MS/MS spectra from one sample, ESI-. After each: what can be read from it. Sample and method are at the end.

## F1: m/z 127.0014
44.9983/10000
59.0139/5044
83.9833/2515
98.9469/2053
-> Probably not a sample metabolite as such: salt cluster ion, C3H4O4Na-. A better scan would help confirm this. Confidence 0.95. tR 5.1 min. CE 77.

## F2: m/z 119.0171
119.0172/10000 <C4H7O2S- precursor>
76.9702/5498 <CHO2S- (loss of C3H6)>
101.0069/1344 <C4H5OS- (loss of H2O)>
83.9231/1073
60.9755/972 <CHOS- (loss of C3H6O)>
97.9962/850
-> C4H7O2S-; most likely C4H8O2S as [M-H]-. No structure assigned. Confidence 0.75. tR 5.2 min. CE 77.
Ranked candidates for C4H8O2S [M-H]-: 4-sulfanylbutanoic acid, O=C(O)CCCS 25% | none of these 75%

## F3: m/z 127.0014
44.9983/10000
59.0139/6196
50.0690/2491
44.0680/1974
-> Probably not a sample metabolite as such: salt cluster ion, C3H4O4Na-. Confidence 0.97. tR 5.2 min. CE 77.

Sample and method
Instrument: Thermo Orbitrap Exploris 240
This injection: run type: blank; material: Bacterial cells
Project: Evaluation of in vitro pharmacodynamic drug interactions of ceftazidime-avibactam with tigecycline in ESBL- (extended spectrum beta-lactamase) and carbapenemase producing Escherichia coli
